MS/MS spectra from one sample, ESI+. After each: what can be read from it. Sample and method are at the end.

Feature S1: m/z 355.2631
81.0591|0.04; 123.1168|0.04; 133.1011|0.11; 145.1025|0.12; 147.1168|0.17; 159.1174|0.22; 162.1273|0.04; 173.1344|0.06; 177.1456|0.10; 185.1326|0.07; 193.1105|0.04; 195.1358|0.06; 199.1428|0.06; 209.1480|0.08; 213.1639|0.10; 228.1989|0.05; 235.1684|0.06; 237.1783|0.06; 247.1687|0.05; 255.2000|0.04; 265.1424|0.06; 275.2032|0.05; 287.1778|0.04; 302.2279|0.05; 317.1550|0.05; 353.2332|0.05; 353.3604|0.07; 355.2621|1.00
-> The ion is C24H35O2+. Observed at 534 s.

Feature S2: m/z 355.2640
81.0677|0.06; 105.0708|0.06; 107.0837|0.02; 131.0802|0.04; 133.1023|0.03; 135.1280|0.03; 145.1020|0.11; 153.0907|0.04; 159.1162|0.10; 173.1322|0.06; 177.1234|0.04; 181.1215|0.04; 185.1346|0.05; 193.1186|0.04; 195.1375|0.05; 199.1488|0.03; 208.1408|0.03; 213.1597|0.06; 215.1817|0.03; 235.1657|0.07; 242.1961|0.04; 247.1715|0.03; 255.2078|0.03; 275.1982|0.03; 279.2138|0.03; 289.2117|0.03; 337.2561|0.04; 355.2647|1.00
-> Fragments with one fitting formula: 173.1322 C13H17+, 159.1162 C12H15+. Observed at 535 s.

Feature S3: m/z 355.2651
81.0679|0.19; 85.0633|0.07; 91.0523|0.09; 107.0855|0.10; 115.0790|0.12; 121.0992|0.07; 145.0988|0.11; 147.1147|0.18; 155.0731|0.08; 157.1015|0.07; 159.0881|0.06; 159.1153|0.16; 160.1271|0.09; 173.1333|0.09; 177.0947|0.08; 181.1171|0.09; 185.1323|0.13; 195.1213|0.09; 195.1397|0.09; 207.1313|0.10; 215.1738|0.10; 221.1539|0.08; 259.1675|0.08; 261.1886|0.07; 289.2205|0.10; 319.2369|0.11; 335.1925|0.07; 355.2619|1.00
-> Fragments with one fitting formula: 107.0855 C8H11+. Observed at 535 s.

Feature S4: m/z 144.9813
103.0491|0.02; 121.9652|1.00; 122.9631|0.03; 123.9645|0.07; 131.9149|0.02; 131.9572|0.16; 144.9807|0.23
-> Likely inorganic or metal-containing ion. Estimated probability 0.80. Observed at 537 s.

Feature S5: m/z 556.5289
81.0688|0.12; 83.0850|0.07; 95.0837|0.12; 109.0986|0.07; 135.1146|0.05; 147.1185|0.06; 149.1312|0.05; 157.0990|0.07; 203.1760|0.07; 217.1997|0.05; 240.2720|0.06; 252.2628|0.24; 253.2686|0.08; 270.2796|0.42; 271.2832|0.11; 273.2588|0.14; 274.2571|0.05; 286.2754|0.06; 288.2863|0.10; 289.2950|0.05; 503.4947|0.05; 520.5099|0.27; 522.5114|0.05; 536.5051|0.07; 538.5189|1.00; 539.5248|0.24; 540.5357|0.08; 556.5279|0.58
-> The ion is C34H70NO4+. A better scan would help confirm this. Observed at 537 s.

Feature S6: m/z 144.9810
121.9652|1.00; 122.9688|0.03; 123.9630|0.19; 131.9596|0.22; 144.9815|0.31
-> Likely inorganic or metal-containing ion. Estimated probability 0.80. Observed at 537 s.

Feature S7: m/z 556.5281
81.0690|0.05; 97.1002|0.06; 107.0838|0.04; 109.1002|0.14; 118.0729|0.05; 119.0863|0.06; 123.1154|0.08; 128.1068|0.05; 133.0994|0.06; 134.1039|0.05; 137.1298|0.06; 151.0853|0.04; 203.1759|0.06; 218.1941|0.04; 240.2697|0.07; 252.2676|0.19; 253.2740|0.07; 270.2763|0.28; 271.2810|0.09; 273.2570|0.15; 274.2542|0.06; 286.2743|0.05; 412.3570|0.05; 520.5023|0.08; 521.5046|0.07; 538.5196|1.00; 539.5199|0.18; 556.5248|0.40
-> Ion C34H70NO4+, likely [M+H]+ of C34H69NO4; structure open. Likely class: Sphingolipids. Estimated probability 0.92. Observed at 538 s.
Annotated peaks: m/z 81.0690 C6H9+; m/z 97.1002 C7H13+; m/z 109.1002 C8H13+; m/z 128.1068 C7H14NO+; m/z 252.2676 C17H34N+; m/z 273.2570 C20H33+; m/z 286.2743 C17H36NO2+; m/z 538.5196 C34H68NO3+ loss of H2O; m/z 556.5248 precursor

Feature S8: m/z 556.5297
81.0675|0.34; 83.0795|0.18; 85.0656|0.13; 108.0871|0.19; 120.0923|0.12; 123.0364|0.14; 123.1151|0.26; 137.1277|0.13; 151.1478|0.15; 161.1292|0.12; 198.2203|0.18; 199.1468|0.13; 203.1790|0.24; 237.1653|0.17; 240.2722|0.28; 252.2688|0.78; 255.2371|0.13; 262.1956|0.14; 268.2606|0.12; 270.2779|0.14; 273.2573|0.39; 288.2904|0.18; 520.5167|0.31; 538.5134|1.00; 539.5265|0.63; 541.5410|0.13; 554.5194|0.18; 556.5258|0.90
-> Ion C34H70NO4+, likely [M+H]+ of C34H69NO4; structure open. Observed at 538 s.

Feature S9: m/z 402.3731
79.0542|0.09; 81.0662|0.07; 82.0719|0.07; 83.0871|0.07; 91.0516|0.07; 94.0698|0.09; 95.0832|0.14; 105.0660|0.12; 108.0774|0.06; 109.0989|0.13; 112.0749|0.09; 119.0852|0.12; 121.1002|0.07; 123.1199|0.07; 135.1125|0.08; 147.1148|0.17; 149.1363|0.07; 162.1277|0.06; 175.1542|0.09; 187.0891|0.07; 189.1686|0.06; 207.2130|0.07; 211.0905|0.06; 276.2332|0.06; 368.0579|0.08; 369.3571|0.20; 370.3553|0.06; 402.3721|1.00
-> Tentative composition C27H48NO+. Observed at 540 s.

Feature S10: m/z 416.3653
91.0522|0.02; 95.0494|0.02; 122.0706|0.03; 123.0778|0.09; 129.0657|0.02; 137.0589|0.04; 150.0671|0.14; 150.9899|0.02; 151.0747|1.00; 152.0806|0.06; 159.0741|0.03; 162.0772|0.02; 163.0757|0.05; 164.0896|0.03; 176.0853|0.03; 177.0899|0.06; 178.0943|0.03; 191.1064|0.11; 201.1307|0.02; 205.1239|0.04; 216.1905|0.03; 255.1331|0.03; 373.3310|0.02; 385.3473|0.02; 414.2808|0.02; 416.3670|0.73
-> Tentative formulas, best first: C24H51NO2P+ (52% of fragment height). Observed at 542 s.

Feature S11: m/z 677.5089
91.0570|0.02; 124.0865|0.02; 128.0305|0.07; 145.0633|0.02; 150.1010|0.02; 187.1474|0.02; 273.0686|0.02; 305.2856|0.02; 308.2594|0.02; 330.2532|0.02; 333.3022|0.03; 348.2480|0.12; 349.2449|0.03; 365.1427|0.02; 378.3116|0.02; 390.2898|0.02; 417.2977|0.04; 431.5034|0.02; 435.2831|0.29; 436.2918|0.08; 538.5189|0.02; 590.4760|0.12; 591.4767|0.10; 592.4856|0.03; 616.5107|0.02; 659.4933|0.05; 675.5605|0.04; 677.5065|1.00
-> Ion C37H70N2NaO7+, likely [M+Na]+ of C37H70N2O7; structure open. A better scan would help confirm this. Estimated probability 0.92. Observed at 543 s.
Annotated peaks: m/z 128.0305 C3H7NNaO3+; m/z 145.0633 C10H9O+; m/z 187.1474 C14H19+; m/z 348.2480 C19H35NNaO3+; m/z 349.2449 C18H34N2NaO3+; m/z 417.2977 C24H42NaO4+; m/z 435.2831 C22H40N2NaO5+; m/z 538.5189 C34H68NO3+ loss of C3H2NNaO4; m/z 659.4933 C37H68N2NaO6+ loss of H2O; m/z 677.5065 precursor
Structure candidates for C37H70N2O7 [M+Na]+, most likely first: 0.43 CC(C)CCCCCCCCCCCC(=O)OC(CCCCCCCCCCCC(C)C)CC(=O)NCC(=O)NC(CO)C(=O)O; 0.06 NAGlySer 15:0/17:0, CCCCCCCCCCCCCCC(=O)OC(CCCCCCCC)CCCCCCCC(=O)NCC(=O)NC(CO)C(=O)O; 0.04 CCCC(C)CCCCCCCCCC(CC(=O)NCC(=O)NC(CO)C(=O)O)OC(=O)CCCCCCCCCCCC(C)C; 0.47 other

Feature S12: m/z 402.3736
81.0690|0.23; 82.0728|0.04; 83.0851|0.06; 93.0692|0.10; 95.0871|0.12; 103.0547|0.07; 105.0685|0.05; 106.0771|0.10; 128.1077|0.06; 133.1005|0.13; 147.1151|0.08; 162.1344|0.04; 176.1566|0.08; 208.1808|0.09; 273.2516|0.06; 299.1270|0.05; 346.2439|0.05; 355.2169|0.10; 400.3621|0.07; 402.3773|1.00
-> Fragments with one fitting formula: 133.1005 C10H13+, 93.0692 C7H9+, 83.0851 C6H11+, 81.0690 C6H9+. Observed at 543 s.

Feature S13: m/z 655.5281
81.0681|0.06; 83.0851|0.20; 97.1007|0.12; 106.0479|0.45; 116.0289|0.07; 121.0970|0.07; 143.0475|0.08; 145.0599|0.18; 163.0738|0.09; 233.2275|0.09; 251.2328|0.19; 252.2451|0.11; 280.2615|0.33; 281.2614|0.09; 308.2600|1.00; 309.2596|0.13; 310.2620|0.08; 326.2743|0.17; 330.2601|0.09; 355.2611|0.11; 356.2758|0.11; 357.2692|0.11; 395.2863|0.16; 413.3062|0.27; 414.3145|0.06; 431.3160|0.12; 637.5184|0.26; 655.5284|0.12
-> The ion is C37H71N2O7+. A better scan would help confirm this. Observed at 543 s.

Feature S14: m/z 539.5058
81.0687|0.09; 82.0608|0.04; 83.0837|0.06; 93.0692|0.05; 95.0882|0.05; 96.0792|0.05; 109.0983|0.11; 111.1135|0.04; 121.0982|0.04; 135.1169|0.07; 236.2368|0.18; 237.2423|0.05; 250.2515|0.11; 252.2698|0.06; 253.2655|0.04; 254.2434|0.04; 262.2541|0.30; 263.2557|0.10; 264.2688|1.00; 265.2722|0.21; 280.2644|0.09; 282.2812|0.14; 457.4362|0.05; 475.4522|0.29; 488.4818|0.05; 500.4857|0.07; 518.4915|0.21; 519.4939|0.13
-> The ion is C34H67O4+. A better scan would help confirm this. Some main peaks are unassigned, so the spectrum may be mixed. Observed at 544 s.

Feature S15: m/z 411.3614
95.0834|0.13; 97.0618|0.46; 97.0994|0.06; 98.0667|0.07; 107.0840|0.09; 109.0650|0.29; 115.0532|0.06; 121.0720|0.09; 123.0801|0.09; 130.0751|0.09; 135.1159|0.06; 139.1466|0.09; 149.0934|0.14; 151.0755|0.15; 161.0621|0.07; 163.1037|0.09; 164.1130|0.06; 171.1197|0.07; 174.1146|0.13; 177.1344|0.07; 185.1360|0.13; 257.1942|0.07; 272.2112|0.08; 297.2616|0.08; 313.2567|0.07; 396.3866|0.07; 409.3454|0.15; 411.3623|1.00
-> Tentative composition C29H47O+. A better scan would help confirm this. Observed at 544 s.

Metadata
Source: Homo sapiens
Acquired on: maXis
Run details: clinical group: healthy; extract: methanol-water (1:1); material: feces; method: reverse phase C18, ESI positive, maXis II
Study: twin study
Tags: fecal, NAFLD, twins
MassIVE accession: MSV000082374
